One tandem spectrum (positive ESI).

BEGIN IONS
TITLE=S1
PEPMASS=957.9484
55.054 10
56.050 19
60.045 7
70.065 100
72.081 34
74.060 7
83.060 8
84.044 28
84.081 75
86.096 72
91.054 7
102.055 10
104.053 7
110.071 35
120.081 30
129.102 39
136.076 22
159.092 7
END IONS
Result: Fragments with one fitting formula: 159.092 C10H11N2+, 136.076 C8H10NO+, 110.071 C5H8N3+, 102.055 C4H8NO2+, 91.054 C7H7+, 86.096 C5H12N+, 84.081 C5H10N+, 84.044 C4H6NO+, 83.060 C4H7N2+, 74.060 C3H8NO+, 72.081 C4H10N+, 70.065 C4H8N+, 60.045 C2H6NO+, 56.050 C3H6N+, 55.054 C4H7+. Elutes at 309 s.

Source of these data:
Organism or sample type: Mus musculus
Instrument: Q Exactive
Sample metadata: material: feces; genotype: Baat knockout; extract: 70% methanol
Dataset: BAAT knockout mouse metabolome
Repository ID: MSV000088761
